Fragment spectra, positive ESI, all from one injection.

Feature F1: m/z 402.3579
(283.264 999) C18H35O2+ loss of C5H13NO2
(284.268 196)
(311.293 101)
(343.223 42)
(400.338 42)
What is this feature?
[M]+ of C23H48NO4; a weak lead is 2-hexadecanoyloxyethyl-bis(2-hydroxyethyl)-methylazanium, CCCCCCCCCCCCCCCC(=O)OCC[N+](C)(CCO)CCO or something close to it. (p = 0.70). Retention 6.7 min.
Candidates, with the chance of each: 2-hexadecanoyloxyethyl-bis(2-hydroxyethyl)-methylazanium, CCCCCCCCCCCCCCCC(=O)OCC[N+](C)(CCO)CCO as [M]+ 70%; 2-[2-[2-(methylamino)ethoxy]ethoxy]ethyl hexadecanoate, CCCCCCCCCCCCCCCC(=O)OCCOCCOCCNC as [M+H]+ 3%; not listed 27%

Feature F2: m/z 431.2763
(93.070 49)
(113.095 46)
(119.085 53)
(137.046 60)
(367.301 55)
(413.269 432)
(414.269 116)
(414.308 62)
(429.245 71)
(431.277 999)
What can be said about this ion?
Ion formula probably C24H40NaO5+. This scan alone may not settle the call. Retention 5.4 min.

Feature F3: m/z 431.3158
(107.085 302) C8H11+
(119.085 999) C9H11+
(129.057 99)
(135.081 523) C9H11O+
(147.117 109) C11H15+
(159.119 64)
(251.176 59)
(377.280 69)
(395.296 190) C27H39O2+ loss of 2 H2O
(429.331 131)
What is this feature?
Ion C27H43O4+, likely [M+H]+ of C27H42O4; structure open. (p = 0.81). Retention 5.8 min.

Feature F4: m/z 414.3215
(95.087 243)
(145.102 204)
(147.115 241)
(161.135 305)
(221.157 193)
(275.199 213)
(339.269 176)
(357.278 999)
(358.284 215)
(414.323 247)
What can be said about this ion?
Composition C23H44NO5+; not identified further. This scan alone may not settle the call. Some main peaks are unassigned, so the spectrum may be mixed. Retention 6.0 min.

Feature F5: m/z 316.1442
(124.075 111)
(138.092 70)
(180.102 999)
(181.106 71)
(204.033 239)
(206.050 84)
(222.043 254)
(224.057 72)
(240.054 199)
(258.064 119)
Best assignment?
Reads as calcium adduct ion (CaC13H26NO5+). (p = 0.51). Retention 5.4 min.

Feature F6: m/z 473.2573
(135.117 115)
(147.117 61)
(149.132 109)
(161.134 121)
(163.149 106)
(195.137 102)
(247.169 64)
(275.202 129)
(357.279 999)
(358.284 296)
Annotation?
Composition C24H41O7S+; not identified further. Retention 5.2 min.

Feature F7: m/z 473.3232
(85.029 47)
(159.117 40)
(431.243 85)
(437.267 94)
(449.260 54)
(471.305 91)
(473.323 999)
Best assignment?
Ion formula probably C27H46NaO5+. This scan alone may not settle the call. Retention 6.1 min.

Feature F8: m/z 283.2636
(69.070 541) C5H9+
(83.087 807)
(93.070 725) C7H9+ loss of C11H26O2
(95.085 830) C7H11+ loss of C11H24O2
(97.065 455) C6H9O+ loss of C12H26O
(97.101 477) C7H13+ loss of C11H22O2
(107.085 870) C8H11+ loss of C10H24O2
(121.101 999) C9H13+ loss of C9H22O2
(135.117 899) C10H15+ loss of C8H20O2
(149.134 674) C11H17+ loss of C7H18O2
Best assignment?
Ion C18H35O2+, likely [M+H]+ of C18H34O2; structure open. Likely class: Fatty Acyls. (p = 0.85). Retention 7.2 min.

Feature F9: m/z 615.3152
(146.059 57) C7H9NNaO+
(180.103 102) C10H14NO2+
(202.084 534) C10H13NNaO2+
(313.153 999) C16H22N2NaO3+
(314.156 193)
(325.152 429)
(326.155 80)
(490.231 101) C26H33N3NaO5+ loss of C7H11NO
(593.335 88)
(615.314 257) C33H44N4NaO6+ (precursor)
What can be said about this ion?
Tentatively Urobilinogen, CCC1=C(C)C(Cc2[nH]c(Cc3[nH]c(CC4NC(=O)C(C)=C4CC)c(C)c3CCC(=O)O)c(CCC(=O)O)c2C)NC1=O (C33H44N4O6, [M+Na]+). Likely class: Tetrapyrroles and derivatives. (p = 0.55). Retention 5.4 min.
Candidates for C33H44N4O6 [M+Na]+, with the chance of each: Urobilinogen, CCC1=C(C)C(Cc2[nH]c(Cc3[nH]c(CC4NC(=O)C(C)=C4CC)c(C)c3CCC(=O)O)c(CCC(=O)O)c2C)NC1=O 55%; CCC1=C(C)C(Cc2[nH]c(Cc3[nH]c(CC4NC(=O)C(CC)=C4C)c(C)c3CCC(=O)O)c(CCC(=O)O)c2C)NC1=O 16%; not listed 29%

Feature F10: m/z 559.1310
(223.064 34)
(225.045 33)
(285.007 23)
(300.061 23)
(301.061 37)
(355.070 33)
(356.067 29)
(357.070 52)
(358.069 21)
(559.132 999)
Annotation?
Reads as siloxane background ion. This scan alone may not settle the call. (p = 0.86). Retention 8.4 min.

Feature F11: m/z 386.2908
(81.070 119) C6H9+
(83.087 97)
(95.086 699) C7H11+
(109.102 563) C8H13+
(110.106 97)
(123.116 172) C9H15+
(144.102 116) C7H14NO2+
(165.164 264) C12H21+
(183.174 300) C12H23O+
(386.290 999) C21H40NO5+ (precursor)
Identity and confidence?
Ion C21H40NO5+, likely [M+H]+ of C21H39NO5; structure open. (p = 0.84). Retention 5.3 min.

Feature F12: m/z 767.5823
(135.117 42) C10H15+
(339.268 150) C24H35O+
(343.265 43)
(357.279 999) C24H37O2+
(358.282 283)
(375.289 65) C24H39O3+
Best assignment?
[M+H]+ of C48H78O7; a weak lead is CC(CCC(=O)OC1CCC2(C)C(CCC3C2CC(O)C2(C)C(C(C)CCC(=O)O)CCC32)C1)C1CCC2C3CCC4CC(O)CCC4(C)C3CC(O)C12C or something close to it. (p = 0.52). Retention 5.6 min.
Candidates for C48H78O7 [M+H]+, with the chance of each: CC(CCC(=O)OC1CCC2(C)C(C1)CC(O)C1C2CCC2(C)C(C(C)CCC(=O)O)CCC12)C1CCC2C3C(O)CC4CC(O)CCC4(C)C3CCC12C 12%; CC(CCC(=O)OC1CCC2(C)C(CCC3C2CC(O)C2(C)C(C(C)CCC(=O)O)CCC32)C1)C1CCC2C3CCC4CC(O)CCC4(C)C3CC(O)C12C 8%; CC(CCC(=O)O)C1CCC2C3C(O)CC4CC(OC(=O)CCC(C)C5CCC6C7CCC8CC(O)CCC8(C)C7CC(O)C56C)CCC4(C)C3CCC12C 3%; CC(CCC(=O)OC1CCC2(C)C(C1)CC(O)C1C2CCC2(C)C(C(C)CCC(=O)O)CCC12)C1CCC2C3CC(O)C4CC(O)CCC4(C)C3CCC12C 3%; CC(CCC(=O)OC1CC2CC(O)CCC2(C)C2CCC3(C)C(C(C)CCC(=O)O)CCC3C12)C1CCC2C3C(O)CC4CC(O)CCC4(C)C3CCC12C 3%; not listed 71%

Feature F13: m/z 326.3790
(186.222 262) C12H28N+ loss of C10H20
(187.228 21)
(326.379 999) C22H48N+ (precursor)
Identity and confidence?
[M]+ of C22H48N; a weak lead is Didecyl-dimethylammonium, CCCCCCCCCC[N+](C)(C)CCCCCCCCCC or something close to it. Likely class: Organonitrogen compounds. This scan alone may not settle the call. (p = 0.63). Retention 7.3 min.
Candidates for C22H48N [M]+, with the chance of each: Didecyl-dimethylammonium, CCCCCCCCCC[N+](C)(C)CCCCCCCCCC 63%; not listed 37%

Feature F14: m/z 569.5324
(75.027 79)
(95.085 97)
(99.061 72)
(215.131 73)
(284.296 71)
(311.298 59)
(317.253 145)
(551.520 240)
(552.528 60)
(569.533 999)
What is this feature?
Reads as inorganic or metal-containing ion. This scan alone may not settle the call. (p = 0.78). Retention 8.4 min.

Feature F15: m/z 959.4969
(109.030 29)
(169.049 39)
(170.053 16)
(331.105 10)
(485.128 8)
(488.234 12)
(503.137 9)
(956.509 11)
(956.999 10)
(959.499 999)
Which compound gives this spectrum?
Ion formula probably C49H76NaO17+. This scan alone may not settle the call. Retention 6.7 min.

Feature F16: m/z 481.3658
(135.118 291) C10H15+
(177.164 361) C13H21+
(189.164 308) C14H21+
(201.165 279) C15H21+
(203.179 414) C15H23+
(215.180 351) C16H23+
(229.194 318) C17H25+
(247.206 337) C17H27O+
(423.363 505) C30H47O+ loss of H3NaO2
(481.365 999) C30H50NaO3+ (precursor)
What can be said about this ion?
Ion C30H50NaO3+, likely [M+Na]+ of C30H50O3; structure open. (p = 0.85). Retention 7.3 min.

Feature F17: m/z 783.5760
(309.259 539) C23H33+
(310.262 132)
(337.254 198) C24H33O+
(338.258 48)
(355.264 842) C24H35O2+
(356.267 221)
(373.274 999) C24H37O3+
(374.278 266)
(391.284 390) C24H39O4+
(392.288 128)
What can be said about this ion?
[M+H]+ of C48H78O8; a weak lead is CC(CCC(=O)O)C1CCC2C3C(O)CC4CC(OC(=O)CCC(C)C5CCC6C7C(O)CC8CC(O)CCC8(C)C7CC(O)C56C)CCC4(C)C3CCC12C or something close to it. This scan alone may not settle the call. (p = 0.51). Retention 5.7 min.
Candidates for C48H78O8 [M+H]+, with the chance of each: CC(CCC(=O)O)C1CCC2C3C(O)CC4CC(OC(=O)CCC(C)C5CCC6C7C(O)CC8CC(O)CCC8(C)C7CC(O)C56C)CCC4(C)C3CCC12C 27%; CC(CCC(=O)OC1CCC2(C)C(C1)CC(O)C1C2CC(O)C2(C)C(C(C)CCC(=O)O)CCC12)C1CCC2C3CCC4CC(O)CCC4(C)C3CC(O)C12C 7%; CC(CCC(=O)OC1CCC2(C)C(C1)CC(O)C1C2CC(O)C2(C)C(C(C)CCC(=O)O)CCC12)C1CCC2C3C(O)CC4CC(O)CCC4(C)C3CCC12C 5%; not listed 61%

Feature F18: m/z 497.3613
(95.086 199) C7H11+
(135.116 119)
(149.132 109)
(161.133 148) C12H17+
(175.151 112)
(177.163 104) C13H21+
(189.163 114) C14H21+
(201.165 101) C15H21+
(219.176 101)
(497.361 999) C30H50NaO4+ (precursor)
Best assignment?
Ion formula probably C30H50NaO4+. (p = 0.69). Retention 6.5 min.

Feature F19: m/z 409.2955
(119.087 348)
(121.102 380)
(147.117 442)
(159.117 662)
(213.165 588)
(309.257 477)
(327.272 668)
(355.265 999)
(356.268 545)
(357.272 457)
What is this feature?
Ion C24H41O5+, likely [M+H]+ of C24H40O5; structure open. Retention 5.5 min.

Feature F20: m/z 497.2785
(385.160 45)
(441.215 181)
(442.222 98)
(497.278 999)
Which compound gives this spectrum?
Ion formula probably C28H43NaO4P+. This ion alone may not settle the call. Retention 8.3 min.

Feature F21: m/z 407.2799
(131.086 649) C10H11+
(141.091 260) C8H13O2+
(145.101 394) C11H13+
(157.101 297) C12H13+
(159.120 194)
(213.164 999) C16H21+ loss of C8H18O5
(335.236 397)
(343.263 295) C23H35O2+ loss of CH2O2 + H2O
(353.246 885)
(371.257 280)
Best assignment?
Ion C24H39O5+, likely [M+H]+ of C24H38O5; structure open. Likely class: Steroids and steroid derivatives. (p = 0.87). Retention 5.2 min.
Candidates for C24H38O5 [M+H]+, with the chance of each: CC(CCC(=O)O)C1CCC2C3C(=CC(O)C12C)C1(C)CCC(O)CC1CC3O 10%; 3alpha,12beta-Dihydroxy-11-oxo-5beta-cholan-24-oic Acid, CC(CCC(=O)O)C1CCC2C3CCC4CC(O)CCC4(C)C3C(=O)C(O)C12C 6%; CC(CCC(=O)O)C1CCC2C3C(O)CC4CC(O)CCC4(C)C3C(=O)CC12C 3%; not listed 81%

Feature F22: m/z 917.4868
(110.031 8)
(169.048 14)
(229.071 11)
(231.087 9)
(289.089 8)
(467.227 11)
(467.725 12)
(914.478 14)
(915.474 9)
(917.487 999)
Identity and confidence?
Ion formula probably C47H74NaO16+. This scan alone may not settle the call. Retention 6.2 min.

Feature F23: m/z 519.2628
(251.044 67)
(251.136 36)
(307.108 98) C18H15N2O3+
(363.173 111) C25H24NaO+ loss of C7H12N2O2
(364.179 66) C22H24N2O3+•
(419.235 45)
(517.373 50)
(519.263 999) C32H36N2NaO3+ (precursor)
Best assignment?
Ion formula probably C32H36N2NaO3+. This ion alone may not settle the call. (p = 0.81). Retention 8.3 min.

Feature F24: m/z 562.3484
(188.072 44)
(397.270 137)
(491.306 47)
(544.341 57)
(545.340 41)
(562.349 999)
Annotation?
Composition C33H49NNaO5+; not identified further. This scan alone may not settle the call. Retention 6.3 min.

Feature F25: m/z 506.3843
(86.096 174)
(132.102 906) C6H14NO2+
(211.147 194)
(214.144 239) C11H20NO3+
(229.159 227) C16H21O+
(321.258 433)
(322.260 200)
(339.269 639)
(470.363 999) C30H48NO3+ loss of 2 H2O
(471.367 396)
What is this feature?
Likely leucinodeoxycholic acid, CC(C)CC(NC(=O)CCC(C)C1CCC2C3CCC4CC(O)CCC4(C)C3CC(O)C12C)C(=O)O or a close isomer (C30H51NO5, [M+H]+). Likely class: Steroids and steroid derivatives. (p = 0.75). Retention 6.2 min.
Candidates for C30H51NO5 [M+H]+, with the chance of each: leucinodeoxycholic acid, CC(C)CC(NC(=O)CCC(C)C1CCC2C3CCC4CC(O)CCC4(C)C3CC(O)C12C)C(=O)O 75%; Ile-DCA, CCC(C)C(NC(=O)CCC(C)C1CCC2C3CCC4CC(O)CCC4(C)C3CC(O)C12C)C(=O)O 3%; not listed 22%

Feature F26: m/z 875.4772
(187.058 14) C6H12NaO5+
(188.064 12)
(247.082 10) C10H15O7+
(437.197 15) C26H29O6+
(446.228 18) C23H35NaO7+•
(872.502 9)
(872.990 9)
(875.477 999) C45H72NaO15+ (precursor)
Which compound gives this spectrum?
Ion formula probably C45H72NaO15+. This scan alone may not settle the call. (p = 0.82). Retention 5.8 min.

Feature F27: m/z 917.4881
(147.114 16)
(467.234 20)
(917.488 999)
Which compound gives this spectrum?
Ion formula probably C47H74NaO16+. This scan alone may not settle the call. (p = 0.82). Retention 6.2 min.

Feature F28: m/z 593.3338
(124.076 70) C7H10NO+
(180.102 999) C10H14NO2+
(181.106 117)
(303.171 473) C17H23N2O3+
(304.173 101)
(343.165 116) C19H23N2O4+
(344.172 95)
(468.250 87) C26H34N3O5+ loss of C7H11NO
Best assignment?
Tentatively Urobilinogen, CCC1=C(C)C(Cc2[nH]c(Cc3[nH]c(CC4NC(=O)C(C)=C4CC)c(C)c3CCC(=O)O)c(CCC(=O)O)c2C)NC1=O (C33H44N4O6, [M+H]+). Likely class: Tetrapyrroles and derivatives. (p = 0.65). Retention 5.3 min.
Candidates for C33H44N4O6 [M+H]+, with the chance of each: Urobilinogen, CCC1=C(C)C(Cc2[nH]c(Cc3[nH]c(CC4NC(=O)C(C)=C4CC)c(C)c3CCC(=O)O)c(CCC(=O)O)c2C)NC1=O 65%; CCC1=C(C)C(Cc2[nH]c(Cc3[nH]c(CC4NC(=O)C(CC)=C4C)c(C)c3CCC(=O)O)c(CCC(=O)O)c2C)NC1=O 6%; not listed 29%

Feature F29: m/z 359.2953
(95.086 407) C7H11+
(107.086 544) C8H11+
(109.102 512) C8H13+
(121.101 521) C9H13+
(133.101 302) C10H13+
(135.117 999) C10H15+
(149.133 798) C11H17+
(163.148 317) C12H19+ loss of C12H20O2
(177.164 340) C13H21+ loss of C11H18O2
(359.294 507) C24H39O2+ (precursor)
Identity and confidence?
Tentatively Lithocholic acid, CC(CCC(=O)O)C1CCC2C3CCC4CC(O)CCC4(C)C3CCC12C (C24H40O3, [M+H-H2O]+). Likely class: Steroids and steroid derivatives. (p = 0.60). Retention 7.0 min.
Candidates for C24H40O3 [M+H-H2O]+, with the chance of each: Lithocholic acid, CC(CCC(=O)O)C1CCC2C3CCC4CC(O)CCC4(C)C3CCC12C 60%; CC(CCC(=O)O)C1CCC2C3CCC4CCCC(O)C4(C)C3CCC12C 4%; 7alpha-Hydroxy-5beta-cholan-24-oic Acid, CC(CCC(=O)O)C1CCC2C3C(O)CC4CCCCC4(C)C3CCC12C 3%; not listed 33%

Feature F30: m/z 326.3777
(77.006 52)
(186.222 241) C12H28N+ loss of C10H20
(187.225 58)
(326.379 999) C22H48N+ (precursor)
What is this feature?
[M]+ of C22H48N; a weak lead is Didecyl-dimethylammonium, CCCCCCCCCC[N+](C)(C)CCCCCCCCCC or something close to it. Likely class: Organonitrogen compounds. (p = 0.68). Retention 7.3 min.
Candidates for C22H48N [M]+, with the chance of each: Didecyl-dimethylammonium, CCCCCCCCCC[N+](C)(C)CCCCCCCCCC 68%; not listed 32%

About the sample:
Source: Acinonyx jubatus
MS platform: maXis
This injection: treatment: beef-only diet; method: C18 UHPLC, maXis Q-TOF, positive mode; extract: 50% methanol; material: feces
Project: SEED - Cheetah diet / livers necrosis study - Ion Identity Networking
Keywords: cheetah, liver, diet, food, fecal
